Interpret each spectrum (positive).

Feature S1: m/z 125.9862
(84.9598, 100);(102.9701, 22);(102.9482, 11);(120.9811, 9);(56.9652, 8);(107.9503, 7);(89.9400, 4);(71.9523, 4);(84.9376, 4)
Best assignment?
Reads as inorganic or metal-containing ion. Confidence 0.80. RT 15.3 min.

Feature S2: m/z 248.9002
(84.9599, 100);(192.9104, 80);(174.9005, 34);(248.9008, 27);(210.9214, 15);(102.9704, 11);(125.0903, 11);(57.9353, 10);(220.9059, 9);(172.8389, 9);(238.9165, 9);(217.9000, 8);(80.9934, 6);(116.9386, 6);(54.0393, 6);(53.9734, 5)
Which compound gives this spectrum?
Reads as inorganic or metal-containing ion. Confidence 0.80. RT 6.4 min.

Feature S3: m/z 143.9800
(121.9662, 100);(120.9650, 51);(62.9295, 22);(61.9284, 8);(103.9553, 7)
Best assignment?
Reads as inorganic or metal-containing ion. Confidence 0.80. RT 3.4 min.

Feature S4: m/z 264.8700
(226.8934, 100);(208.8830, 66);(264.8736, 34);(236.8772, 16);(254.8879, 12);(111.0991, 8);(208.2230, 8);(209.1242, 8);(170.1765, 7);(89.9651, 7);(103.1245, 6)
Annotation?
Reads as inorganic or metal-containing ion. Confidence 0.80. RT 6.1 min.

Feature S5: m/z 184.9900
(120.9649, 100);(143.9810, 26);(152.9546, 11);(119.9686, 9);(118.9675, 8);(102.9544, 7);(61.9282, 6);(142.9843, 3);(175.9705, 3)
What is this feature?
Reads as inorganic or metal-containing ion. Confidence 0.80. RT 6.0 min.

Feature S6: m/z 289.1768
(166.0976, 100) "C8H12N3O+";(124.0869, 83) "C6H10N3+";(267.0581, 21);(289.1778, 7) "C14H21N6O+ precursor";(219.8986, 7);(51.9691, 4)
What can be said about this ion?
Best ion formula, uncertain: C14H21N6O+. This ion alone may not settle the call. Confidence 0.57. RT 13.9 min.

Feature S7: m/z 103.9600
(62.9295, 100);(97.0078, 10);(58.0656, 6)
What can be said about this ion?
Reads as inorganic or metal-containing ion. Confidence 0.80. RT 10.2 min.

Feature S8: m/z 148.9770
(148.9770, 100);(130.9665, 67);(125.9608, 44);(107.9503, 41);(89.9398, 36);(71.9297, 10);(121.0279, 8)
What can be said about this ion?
Reads as inorganic or metal-containing ion. Confidence 0.80. RT 9.2 min.

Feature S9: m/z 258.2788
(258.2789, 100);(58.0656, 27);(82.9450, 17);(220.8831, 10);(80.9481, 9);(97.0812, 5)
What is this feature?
Ion formula C16H36NO+; adduct and structure open. RT 13.9 min.

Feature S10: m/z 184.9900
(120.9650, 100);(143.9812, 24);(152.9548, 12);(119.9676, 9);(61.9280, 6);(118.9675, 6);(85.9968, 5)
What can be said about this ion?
Reads as inorganic or metal-containing ion. Confidence 0.80. RT 3.8 min.

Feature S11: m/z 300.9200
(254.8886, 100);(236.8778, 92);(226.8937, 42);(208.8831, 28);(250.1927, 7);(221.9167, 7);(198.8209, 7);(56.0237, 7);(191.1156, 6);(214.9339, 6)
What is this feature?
Reads as inorganic or metal-containing ion. Confidence 0.80. RT 14.2 min.

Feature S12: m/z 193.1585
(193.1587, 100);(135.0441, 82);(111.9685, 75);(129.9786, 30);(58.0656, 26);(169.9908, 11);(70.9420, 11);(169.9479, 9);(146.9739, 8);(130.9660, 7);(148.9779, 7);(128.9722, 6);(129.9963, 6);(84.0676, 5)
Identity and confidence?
Best ion formula, uncertain: C13H21O+. This ion alone may not settle the call. Much of the strong signal is not assigned to this ion. RT 2.4 min.

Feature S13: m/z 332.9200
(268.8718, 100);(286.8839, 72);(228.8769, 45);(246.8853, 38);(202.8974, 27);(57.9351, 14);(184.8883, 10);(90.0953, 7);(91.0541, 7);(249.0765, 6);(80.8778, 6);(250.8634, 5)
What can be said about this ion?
Reads as inorganic or metal-containing ion. Confidence 0.80. RT 14.0 min.

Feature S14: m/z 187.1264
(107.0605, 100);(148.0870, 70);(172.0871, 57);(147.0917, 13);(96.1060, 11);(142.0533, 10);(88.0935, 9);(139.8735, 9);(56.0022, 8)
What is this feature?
No confident match or formula. RT 13.8 min.

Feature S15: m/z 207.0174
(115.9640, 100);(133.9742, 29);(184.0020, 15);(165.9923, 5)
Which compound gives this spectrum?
Reads as inorganic or metal-containing ion. Confidence 0.80. RT 13.3 min.

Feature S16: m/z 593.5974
(310.3096, 100) "C20H40NO+";(309.3260, 30) "C20H41N2+";(327.3357, 12) "C20H43N2O+";(366.3369, 8) "C23H44NO2+";(587.9702, 8);(483.6541, 8);(427.9180, 8);(177.8942, 7);(506.9951, 7)
Annotation?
[M+H]+ of C38H76N2O2; probably CCCCCCCCCCCCCCCCCC(=O)NCCNC(=O)CCCCCCCCCCCCCCCCC or a near isomer. Likely class: Fatty Acyls. Confidence 0.73. RT 10.7 min.
Candidates for C38H76N2O2 [M+H]+, with the chance of each: CCCCCCCCCCCCCCCCCC(=O)NCCNC(=O)CCCCCCCCCCCCCCCCC: 73% | not listed: 27%

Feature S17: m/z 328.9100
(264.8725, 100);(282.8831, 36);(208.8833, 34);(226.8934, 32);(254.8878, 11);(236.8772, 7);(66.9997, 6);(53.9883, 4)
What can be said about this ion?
Reads as inorganic or metal-containing ion. Confidence 0.80. RT 2.2 min.

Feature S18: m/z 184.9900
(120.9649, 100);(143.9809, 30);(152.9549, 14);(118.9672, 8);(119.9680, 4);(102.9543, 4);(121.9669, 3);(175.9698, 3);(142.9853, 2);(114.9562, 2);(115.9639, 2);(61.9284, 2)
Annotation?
Reads as inorganic or metal-containing ion. Confidence 0.80. RT 14.0 min.

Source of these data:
Acquired on: Q Exactive
Method: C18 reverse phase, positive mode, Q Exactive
Run type: blank
Project: ONR Primary - Stool
